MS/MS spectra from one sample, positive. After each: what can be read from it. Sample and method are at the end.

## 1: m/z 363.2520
strong (>30%): 149.0220 [C8H5O3+]
medium (5-30%): 184.0723 121.0263 201.0930 297.1992 125.0007 138.0485 150.0250 139.0734 361.2151 266.1103 264.2685 126.0743 361.4229 163.1160 176.1129 204.0752 296.1344 345.2769 334.1024 109.0992 269.3109 209.1154 [C12H17O3+]
weak (<5%): 238.1629 343.2262 326.2315 124.0756 121.0956
-> Likely Diheptyl phthalate, CCCCCCCOC(=O)c1ccccc1C(=O)OCCCCCCC or a close isomer (C22H34O4, [M+H]+). Class: Benzene and substituted derivatives. RT 528 s.
Chance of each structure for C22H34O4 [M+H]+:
  Diheptyl phthalate, CCCCCCCOC(=O)c1ccccc1C(=O)OCCCCCCC: 0.10
  2-tetradecoxycarbonylbenzoic acid, CCCCCCCCCCCCCCOC(=O)c1ccccc1C(=O)O: 0.05
  Hexyl octyl phthalate, CCCCCCCCOC(=O)c1ccccc1C(=O)OCCCCCC: 0.05
  2-O-nonyl 1-O-pentyl benzene-1,2-dicarboxylate, CCCCCCCCCOC(=O)c1ccccc1C(=O)OCCCCC: 0.04
  2-O-heptan-4-yl 1-O-heptyl benzene-1,2-dicarboxylate, CCCCCCCOC(=O)c1ccccc1C(=O)OC(CCC)CCC: 0.04
  none of these: 0.72

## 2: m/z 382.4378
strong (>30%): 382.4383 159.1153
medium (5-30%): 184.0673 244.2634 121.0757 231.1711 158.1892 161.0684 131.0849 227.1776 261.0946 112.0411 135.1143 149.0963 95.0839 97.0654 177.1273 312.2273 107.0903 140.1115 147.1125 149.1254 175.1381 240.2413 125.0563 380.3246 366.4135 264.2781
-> Ion formula probably C26H56N+. RT 534 s.

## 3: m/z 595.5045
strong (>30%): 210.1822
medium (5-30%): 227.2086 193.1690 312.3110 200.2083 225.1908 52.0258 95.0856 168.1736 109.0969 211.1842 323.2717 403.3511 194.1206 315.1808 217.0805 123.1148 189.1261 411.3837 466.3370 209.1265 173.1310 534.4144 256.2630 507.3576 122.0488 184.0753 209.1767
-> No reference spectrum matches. No formula scored well. Fragments with one fitting formula: 168.1736 C11H22N+, 95.0856 C7H11+. RT 535 s.

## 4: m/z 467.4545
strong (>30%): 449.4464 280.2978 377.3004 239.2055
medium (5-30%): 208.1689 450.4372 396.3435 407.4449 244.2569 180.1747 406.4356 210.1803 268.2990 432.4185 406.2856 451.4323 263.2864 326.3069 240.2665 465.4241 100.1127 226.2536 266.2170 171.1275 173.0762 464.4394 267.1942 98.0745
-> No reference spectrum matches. No formula scored well. Mass differences fit H2O to 449.4464, H2O + NH3 to 432.4185. Fragments with one fitting formula: 100.1127 C6H14N+. RT 540 s.

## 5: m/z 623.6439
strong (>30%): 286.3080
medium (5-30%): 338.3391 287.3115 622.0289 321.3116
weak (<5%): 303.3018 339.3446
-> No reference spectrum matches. Ranked ion formulas (unconfirmed): C40H83N2O2+ (score 0.27, explains 56%). RT 569 s.

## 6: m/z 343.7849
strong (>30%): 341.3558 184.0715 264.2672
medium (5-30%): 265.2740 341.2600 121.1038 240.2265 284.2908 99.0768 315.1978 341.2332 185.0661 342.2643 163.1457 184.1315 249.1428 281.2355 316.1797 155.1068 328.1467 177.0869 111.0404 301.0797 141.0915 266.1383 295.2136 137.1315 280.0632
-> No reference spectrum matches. No formula scored well. Fragments with one fitting formula: 141.0915 C8H13O2+, 137.1315 C10H17+. RT 576 s.

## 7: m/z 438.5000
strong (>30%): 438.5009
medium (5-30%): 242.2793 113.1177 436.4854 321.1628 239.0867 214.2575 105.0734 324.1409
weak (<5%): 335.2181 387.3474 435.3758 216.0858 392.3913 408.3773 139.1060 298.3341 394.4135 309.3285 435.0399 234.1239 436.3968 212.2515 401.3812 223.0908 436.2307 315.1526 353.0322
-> Ion formula probably C30H64N+. RT 579 s.

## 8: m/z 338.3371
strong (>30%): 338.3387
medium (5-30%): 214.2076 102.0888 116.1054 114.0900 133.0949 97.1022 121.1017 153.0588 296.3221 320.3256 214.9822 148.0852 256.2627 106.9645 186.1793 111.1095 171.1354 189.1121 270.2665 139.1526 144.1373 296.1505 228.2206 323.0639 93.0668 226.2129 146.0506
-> Ion formula probably C22H44NO+. A better scan would help confirm this. Much of the strong signal is not assigned to this ion. RT 597 s.

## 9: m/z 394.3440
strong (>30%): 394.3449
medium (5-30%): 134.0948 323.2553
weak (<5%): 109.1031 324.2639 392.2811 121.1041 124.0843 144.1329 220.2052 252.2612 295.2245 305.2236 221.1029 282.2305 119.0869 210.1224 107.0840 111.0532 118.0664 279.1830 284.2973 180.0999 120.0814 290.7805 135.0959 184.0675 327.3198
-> [M+H]+ of C28H43N, probably DODPA, CC(C)(C)CC(C)(C)c1ccc(Nc2ccc(C(C)(C)CC(C)(C)C)cc2)cc1. RT 601 s.

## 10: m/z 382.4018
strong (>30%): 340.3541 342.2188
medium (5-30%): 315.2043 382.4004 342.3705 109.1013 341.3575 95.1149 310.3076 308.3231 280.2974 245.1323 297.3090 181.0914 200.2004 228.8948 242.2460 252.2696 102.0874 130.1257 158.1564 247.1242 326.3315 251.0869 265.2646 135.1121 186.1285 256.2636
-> Ion formula probably C25H52NO+. RT 605 s.

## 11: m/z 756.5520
strong (>30%): 184.0720
medium (5-30%): 756.5481 [C42H79NO8P+ (precursor)] 697.4779 [C39H70O8P+ (C3H9N lost)] 164.0078 573.4830 [C37H65O4+] 185.0750 698.4841
weak (<5%): 146.9777 522.6081 551.5107 614.5399
-> Probably PC 34:3, C42H78NO8P, as [M+H]+. RT 608 s.

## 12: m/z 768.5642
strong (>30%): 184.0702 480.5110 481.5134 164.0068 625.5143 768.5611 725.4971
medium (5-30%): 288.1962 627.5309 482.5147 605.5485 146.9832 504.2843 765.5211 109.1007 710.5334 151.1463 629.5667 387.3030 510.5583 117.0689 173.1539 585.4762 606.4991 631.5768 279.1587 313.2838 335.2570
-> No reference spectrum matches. No formula scored well. Fragments with one fitting formula: 173.1539 C10H21O2+, 117.0689 C9H9+, 109.1007 C8H13+. RT 619 s.

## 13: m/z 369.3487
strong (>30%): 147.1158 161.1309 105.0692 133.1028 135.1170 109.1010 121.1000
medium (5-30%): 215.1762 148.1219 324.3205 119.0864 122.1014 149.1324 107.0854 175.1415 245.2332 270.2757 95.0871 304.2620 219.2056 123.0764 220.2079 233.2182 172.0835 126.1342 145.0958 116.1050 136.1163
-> The ion is C27H45+. RT 650 s.

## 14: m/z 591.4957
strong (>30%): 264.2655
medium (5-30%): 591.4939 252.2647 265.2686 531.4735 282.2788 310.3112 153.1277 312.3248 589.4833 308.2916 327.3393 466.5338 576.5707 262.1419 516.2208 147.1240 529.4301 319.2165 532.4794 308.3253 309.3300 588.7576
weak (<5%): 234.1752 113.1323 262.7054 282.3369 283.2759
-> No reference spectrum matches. No formula scored well. Mass differences fit C2H4O2 to 531.4735. Fragments with one fitting formula: 153.1277 C10H17O+, 147.1240 C5H15N4O+. RT 651 s.

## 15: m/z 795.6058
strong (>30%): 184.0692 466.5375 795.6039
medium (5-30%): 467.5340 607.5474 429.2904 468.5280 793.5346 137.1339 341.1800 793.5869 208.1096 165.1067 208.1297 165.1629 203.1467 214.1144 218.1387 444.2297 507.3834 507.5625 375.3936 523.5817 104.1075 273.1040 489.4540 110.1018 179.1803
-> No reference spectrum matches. No formula scored well. Fragments with one fitting formula: 165.1629 C12H21+, 104.1075 C5H14NO+. RT 659 s.

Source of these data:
Sample origin: Homo sapiens
MS platform: maXis
Treatment: culture in medium at set pH
Material: cystic fibrosis sputum
Dose: pH 5.5
Clinical group: cystic fibrosis
Title: WinCF pH Experiment Dec 2015
